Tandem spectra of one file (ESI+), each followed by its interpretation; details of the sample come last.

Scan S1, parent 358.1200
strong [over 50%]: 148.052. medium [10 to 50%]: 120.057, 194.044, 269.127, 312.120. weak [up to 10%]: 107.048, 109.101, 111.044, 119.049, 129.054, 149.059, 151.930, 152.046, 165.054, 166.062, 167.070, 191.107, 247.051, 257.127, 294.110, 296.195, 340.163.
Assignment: By mass alone: 129.054 C6H9O3+, 111.044 C6H7O2+. Observed at 9.6 min.

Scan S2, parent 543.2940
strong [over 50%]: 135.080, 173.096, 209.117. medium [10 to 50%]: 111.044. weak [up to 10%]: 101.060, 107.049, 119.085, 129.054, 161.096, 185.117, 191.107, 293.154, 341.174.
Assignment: Best ion formula, uncertain: C31H43O8+. Observed at 11.0 min.
Peak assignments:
209.117 C12H17O3+
173.096 C12H13O+
135.080 C9H11O+
129.054 C6H9O3+
111.044 C6H7O2+

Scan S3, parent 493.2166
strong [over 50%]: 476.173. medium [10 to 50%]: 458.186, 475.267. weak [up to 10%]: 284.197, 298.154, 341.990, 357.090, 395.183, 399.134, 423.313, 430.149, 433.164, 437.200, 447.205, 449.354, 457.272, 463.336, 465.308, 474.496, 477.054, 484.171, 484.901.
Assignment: Best ion formula, uncertain: C24H33N2O9+. This scan alone may not settle the call. Some main peaks are unassigned, so the spectrum may be mixed. Observed at 9.8 min.

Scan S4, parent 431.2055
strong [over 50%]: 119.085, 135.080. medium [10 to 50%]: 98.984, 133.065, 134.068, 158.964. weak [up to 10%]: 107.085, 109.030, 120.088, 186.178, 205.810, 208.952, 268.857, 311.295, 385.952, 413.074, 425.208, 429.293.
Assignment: By mass alone: 135.080 C9H11O+, 119.085 C9H11+. Observed at 10.4 min.

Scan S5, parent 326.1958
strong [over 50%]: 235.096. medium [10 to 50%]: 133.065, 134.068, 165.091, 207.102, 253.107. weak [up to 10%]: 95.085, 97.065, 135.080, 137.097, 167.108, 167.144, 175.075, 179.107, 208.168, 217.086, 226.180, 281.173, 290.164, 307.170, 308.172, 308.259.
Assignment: Ion formula C17H28NO5+; adduct and structure open. This scan alone may not settle the call. Observed at 11.3 min.

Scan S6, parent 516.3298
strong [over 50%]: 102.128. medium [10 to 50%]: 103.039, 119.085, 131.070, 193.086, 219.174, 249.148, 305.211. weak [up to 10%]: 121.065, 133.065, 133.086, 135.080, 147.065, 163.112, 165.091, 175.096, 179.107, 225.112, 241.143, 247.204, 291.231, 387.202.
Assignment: By mass alone: 133.086 C6H13O3+, 131.070 C6H11O3+, 121.065 C8H9O+, 119.085 C9H11+, 103.039 C4H7O3+, 102.128 C6H16N+. Formula candidates: C30H46NO6+ 0.38. Observed at 11.5 min.

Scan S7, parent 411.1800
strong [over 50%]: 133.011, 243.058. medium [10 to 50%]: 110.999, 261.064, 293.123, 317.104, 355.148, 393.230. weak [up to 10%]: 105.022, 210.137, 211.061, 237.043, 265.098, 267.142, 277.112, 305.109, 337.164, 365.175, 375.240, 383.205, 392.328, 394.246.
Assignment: Best ion formula, uncertain: C24H27O6+. This scan alone may not settle the call. Some main peaks are unassigned, so the spectrum may be mixed. Observed at 9.6 min.

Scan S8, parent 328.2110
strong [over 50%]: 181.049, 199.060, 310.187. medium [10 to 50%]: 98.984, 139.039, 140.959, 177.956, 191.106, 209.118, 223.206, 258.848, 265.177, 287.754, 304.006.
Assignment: Likely formula C17H26O5 ([M+NH4]+, ion C17H30NO5+). Observed at 10.1 min.

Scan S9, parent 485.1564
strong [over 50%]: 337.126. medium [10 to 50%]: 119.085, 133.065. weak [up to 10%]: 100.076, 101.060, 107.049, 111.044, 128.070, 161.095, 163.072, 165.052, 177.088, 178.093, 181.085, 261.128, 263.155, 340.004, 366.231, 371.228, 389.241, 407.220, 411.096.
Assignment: By mass alone: 128.070 C6H10NO2+, 119.085 C9H11+. Observed at 9.8 min.

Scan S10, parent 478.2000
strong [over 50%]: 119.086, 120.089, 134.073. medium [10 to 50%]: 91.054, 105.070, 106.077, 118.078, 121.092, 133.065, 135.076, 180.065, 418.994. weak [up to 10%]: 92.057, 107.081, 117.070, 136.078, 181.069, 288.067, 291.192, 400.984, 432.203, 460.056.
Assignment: By mass alone: 119.086 C9H11+, 105.070 C8H9+, 91.054 C7H7+. Observed at 10.3 min.

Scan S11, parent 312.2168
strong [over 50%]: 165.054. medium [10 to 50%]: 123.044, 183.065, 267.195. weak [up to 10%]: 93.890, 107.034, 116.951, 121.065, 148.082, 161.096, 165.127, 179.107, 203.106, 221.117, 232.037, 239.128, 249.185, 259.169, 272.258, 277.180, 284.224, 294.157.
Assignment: Likely formula C17H26O4 ([M+NH4]+, ion C17H30NO4+). Observed at 11.3 min.
Peak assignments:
277.180 C17H25O3+
267.195 C16H27O3+
249.185 C16H25O2+
239.128 C13H19O4+
183.065 C9H11O4+
165.127 C11H17O+
165.054 C9H9O3+
161.096 C11H13O+
123.044 C7H7O2+

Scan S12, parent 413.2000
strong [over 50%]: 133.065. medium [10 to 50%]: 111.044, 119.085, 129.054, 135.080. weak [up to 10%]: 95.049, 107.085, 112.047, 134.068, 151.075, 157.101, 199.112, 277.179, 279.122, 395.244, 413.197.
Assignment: By mass alone: 135.080 C9H11O+, 129.054 C6H9O3+, 119.085 C9H11+, 111.044 C6H7O2+. Formula candidates: C17H33O11+ 0.30. Observed at 11.2 min.

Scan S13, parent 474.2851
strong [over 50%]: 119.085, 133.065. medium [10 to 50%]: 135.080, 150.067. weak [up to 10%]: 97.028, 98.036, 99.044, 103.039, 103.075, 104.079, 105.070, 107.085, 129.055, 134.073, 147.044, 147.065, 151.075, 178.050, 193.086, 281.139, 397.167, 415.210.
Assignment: By mass alone: 135.080 C9H11O+, 119.085 C9H11+, 103.075 C5H11O2+. Formula candidates: C27H40NO6+ 0.49. Observed at 10.9 min.

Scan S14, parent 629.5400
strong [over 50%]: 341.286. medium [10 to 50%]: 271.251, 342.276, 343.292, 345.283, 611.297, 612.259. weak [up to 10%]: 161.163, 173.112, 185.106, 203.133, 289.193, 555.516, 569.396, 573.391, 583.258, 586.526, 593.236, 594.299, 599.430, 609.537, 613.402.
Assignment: Best ion formula, uncertain: C41H71O4+. What was isolated is the M+2 isotope of that ion. Observed at 11.0 min.

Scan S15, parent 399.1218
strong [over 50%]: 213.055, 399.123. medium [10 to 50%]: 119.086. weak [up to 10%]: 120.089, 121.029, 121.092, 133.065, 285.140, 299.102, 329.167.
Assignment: Best ion formula, uncertain: C25H19O5+. Class: Benzene and substituted derivatives. Observed at 10.5 min.
Peak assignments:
399.123 C25H19O5+ precursor
213.055 C13H9O3+
119.086 C9H11+
Ranked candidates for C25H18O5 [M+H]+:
bis[4-(4-hydroxyphenoxy)phenyl]methanone, O=C(c1ccc(Oc2ccc(O)cc2)cc1)c1ccc(Oc2ccc(O)cc2)cc1 24%
bis[4-hydroxy-2-(4-hydroxyphenyl)phenyl]methanone, O=C(c1ccc(O)cc1-c1ccc(O)cc1)c1ccc(O)cc1-c1ccc(O)cc1 9%
bis[4-(3-hydroxyphenoxy)phenyl]methanone, O=C(c1ccc(Oc2cccc(O)c2)cc1)c1ccc(Oc2cccc(O)c2)cc1 7%
bis[4-(2-hydroxyphenoxy)phenyl]methanone, O=C(c1ccc(Oc2ccccc2O)cc1)c1ccc(Oc2ccccc2O)cc1 5%
bis[3-hydroxy-2-(4-hydroxyphenyl)phenyl]methanone, O=C(c1cccc(O)c1-c1ccc(O)cc1)c1cccc(O)c1-c1ccc(O)cc1 4%
not listed 51%

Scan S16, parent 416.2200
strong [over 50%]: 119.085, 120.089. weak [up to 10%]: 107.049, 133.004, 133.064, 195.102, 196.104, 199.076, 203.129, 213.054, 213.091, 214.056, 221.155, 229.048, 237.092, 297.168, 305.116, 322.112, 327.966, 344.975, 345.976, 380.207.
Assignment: By mass alone: 119.085 C9H11+, 107.049 C7H7O+. Observed at 9.8 min.

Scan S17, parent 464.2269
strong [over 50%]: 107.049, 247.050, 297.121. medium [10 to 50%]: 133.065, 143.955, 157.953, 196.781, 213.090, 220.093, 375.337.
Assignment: Best ion formula, uncertain: C24H34NO8+. This ion alone may not settle the call. Observed at 10.2 min.
Peak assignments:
297.121 C14H19NO6+•
213.090 C14H13O2+
133.065 C9H9O+
107.049 C7H7O+

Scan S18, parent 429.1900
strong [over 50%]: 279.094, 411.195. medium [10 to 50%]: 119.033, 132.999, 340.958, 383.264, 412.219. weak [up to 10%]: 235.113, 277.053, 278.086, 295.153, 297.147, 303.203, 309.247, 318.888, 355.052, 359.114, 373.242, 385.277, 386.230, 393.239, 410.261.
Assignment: Best ion formula, uncertain: C24H29O7+. This scan alone may not settle the call. Some main peaks are unassigned, so the spectrum may be mixed. Observed at 10.9 min.

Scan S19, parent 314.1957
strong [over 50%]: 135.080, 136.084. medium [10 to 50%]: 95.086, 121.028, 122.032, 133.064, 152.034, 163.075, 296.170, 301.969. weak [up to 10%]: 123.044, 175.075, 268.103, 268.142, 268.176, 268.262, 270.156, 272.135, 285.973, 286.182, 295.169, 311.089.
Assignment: By mass alone: 135.080 C9H11O+, 123.044 C7H7O2+, 95.086 C7H11+. Observed at 9.8 min.

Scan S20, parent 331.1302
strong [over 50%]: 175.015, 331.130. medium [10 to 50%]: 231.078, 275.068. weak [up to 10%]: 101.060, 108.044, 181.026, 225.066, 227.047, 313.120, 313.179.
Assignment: Best ion formula, uncertain: C15H24O6P+. Observed at 11.3 min.
Peak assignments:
331.130 C15H24O6P+ precursor
275.068 C11H16O6P+
231.078 C10H16O4P+
227.047 C10H12O4P+
175.015 C6H8O4P+
101.060 C5H9O2+
Ranked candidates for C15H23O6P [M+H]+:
CCCCOP(=O)(OCC1(CO)COC1)Oc1ccccc1 (in silico) 15%
not listed 85%

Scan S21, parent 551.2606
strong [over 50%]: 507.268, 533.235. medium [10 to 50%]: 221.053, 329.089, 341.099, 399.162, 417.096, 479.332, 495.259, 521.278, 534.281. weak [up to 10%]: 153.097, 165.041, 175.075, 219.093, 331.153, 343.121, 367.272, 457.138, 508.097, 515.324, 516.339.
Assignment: Best ion formula, uncertain: C30H40NaO8+. This scan alone may not settle the call. Observed at 11.3 min.

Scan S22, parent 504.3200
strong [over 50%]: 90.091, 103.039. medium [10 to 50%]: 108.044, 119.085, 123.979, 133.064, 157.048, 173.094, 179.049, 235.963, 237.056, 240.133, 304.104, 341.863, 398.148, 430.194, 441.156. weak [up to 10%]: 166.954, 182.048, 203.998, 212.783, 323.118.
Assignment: By mass alone: 119.085 C9H11+, 108.044 C6H6NO+, 103.039 C4H7O3+, 90.091 C4H12NO+. Observed at 10.5 min.

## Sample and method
Sample origin: Homo sapiens
Mass spectrometer: LTQ Orbitrap Velos
Preparation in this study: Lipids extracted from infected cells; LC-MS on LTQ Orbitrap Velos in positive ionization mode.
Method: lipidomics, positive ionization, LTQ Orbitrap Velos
Treatment: icSARS-CoV delta ORF6 mutant infection
Strain: 2B4
Dose: MOI 5
Material: cells
Time: 24 h post-infection
Study: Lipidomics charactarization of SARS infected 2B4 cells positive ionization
